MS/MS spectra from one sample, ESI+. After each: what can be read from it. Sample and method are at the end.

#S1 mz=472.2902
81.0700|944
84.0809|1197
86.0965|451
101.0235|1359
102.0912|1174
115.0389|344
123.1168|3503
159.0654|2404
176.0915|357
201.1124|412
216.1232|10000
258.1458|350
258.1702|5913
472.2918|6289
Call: Candidate ion formulas, none certain: C24H42NO8+ (score 0.80, explains 97%). Assuming C24H42NO8+: assigned ions: 258.1702 C13H24NO4+, 216.1232 C10H18NO4+, 201.1124 C10H17O4+, 159.0654 C7H11O4+, 123.1168 C9H15+, 101.0235 C4H5O3+, 81.0700 C6H9+. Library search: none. Eluted at 203 s.

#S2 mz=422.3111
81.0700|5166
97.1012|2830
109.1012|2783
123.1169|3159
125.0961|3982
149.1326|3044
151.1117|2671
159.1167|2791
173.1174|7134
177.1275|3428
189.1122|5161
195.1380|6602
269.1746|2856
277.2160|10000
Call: Probably MG 18:1;O3, C21H40O7, as [M+NH4]+. Eluted at 205 s.
Peak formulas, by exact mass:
m/z 81.0700 C6H9+
m/z 97.1012 C7H13+
m/z 109.1012 C8H13+
m/z 123.1169 C9H15+
m/z 125.0961 C8H13O+
m/z 149.1326 C11H17+
m/z 151.1117 C10H15O+
m/z 159.1167 C12H15+
m/z 173.1174 C9H17O3+
m/z 177.1275 C12H17O+
m/z 189.1122 C9H17O4+
m/z 195.1380 C12H19O2+
m/z 277.2160 C18H29O2+

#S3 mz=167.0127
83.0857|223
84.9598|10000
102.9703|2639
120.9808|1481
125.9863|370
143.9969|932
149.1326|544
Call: Reads as inorganic or metal-containing ion. Eluted at 207 s.

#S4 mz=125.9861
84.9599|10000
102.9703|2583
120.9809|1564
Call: Reads as calcium adduct ion (CaC3H4NO2+). Eluted at 211 s.

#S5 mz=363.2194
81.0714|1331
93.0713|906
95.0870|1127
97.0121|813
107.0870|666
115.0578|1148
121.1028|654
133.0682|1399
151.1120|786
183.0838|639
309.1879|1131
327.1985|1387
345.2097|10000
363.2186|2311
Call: Tentative composition C18H35O5S+. Eluted at 212 s.
Peak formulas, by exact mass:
m/z 115.0578 C6H11S+
m/z 133.0682 C6H13OS+
m/z 151.1120 C10H15O+
m/z 183.0838 C10H15OS+
m/z 309.1879 C18H29O2S+
m/z 327.1985 C18H31O3S+
m/z 345.2097 C18H33O4S+
m/z 363.2186 C18H35O5S+ (precursor)

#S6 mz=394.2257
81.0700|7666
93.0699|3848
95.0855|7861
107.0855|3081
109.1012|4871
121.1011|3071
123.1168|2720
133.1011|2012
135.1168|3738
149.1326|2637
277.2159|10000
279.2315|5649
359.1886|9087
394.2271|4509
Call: C18H36NO6S+; most likely C18H32O6S as [M+NH4]+. No structure assigned. Eluted at 213 s.
Peak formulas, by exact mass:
m/z 81.0700 C6H9+
m/z 93.0699 C7H9+
m/z 95.0855 C7H11+
m/z 107.0855 C8H11+
m/z 109.1012 C8H13+
m/z 121.1011 C9H13+
m/z 123.1168 C9H15+
m/z 133.1011 C10H13+
m/z 135.1168 C10H15+
m/z 149.1326 C11H17+
m/z 359.1886 C18H31O5S+
m/z 394.2271 C18H36NO6S+ (precursor)

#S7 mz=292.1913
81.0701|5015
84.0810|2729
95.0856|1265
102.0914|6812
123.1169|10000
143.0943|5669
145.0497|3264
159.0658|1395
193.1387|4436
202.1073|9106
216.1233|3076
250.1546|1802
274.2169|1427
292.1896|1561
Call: Tentative composition C17H26NO3+. A better scan would help confirm this. Eluted at 215 s.
Peak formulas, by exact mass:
m/z 81.0701 C6H9+
m/z 84.0810 C5H10N+
m/z 95.0856 C7H11+
m/z 102.0914 C5H12NO+
m/z 123.1169 C9H15+
m/z 292.1896 C17H26NO3+ (precursor)

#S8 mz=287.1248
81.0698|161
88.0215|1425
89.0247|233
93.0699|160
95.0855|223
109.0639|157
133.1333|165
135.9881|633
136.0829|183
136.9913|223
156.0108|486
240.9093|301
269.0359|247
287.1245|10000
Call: The ion is C15H20NaO4+. A better scan would help confirm this. Eluted at 216 s.

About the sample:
Organism or sample type: Homo sapiens
MS platform: Q Exactive
Extract: methanol-water (1:1)
Clinical group: no disease reported
Material: tooth powder
Method: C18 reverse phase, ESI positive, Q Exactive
Data set: phase2 1000 teeth
Repository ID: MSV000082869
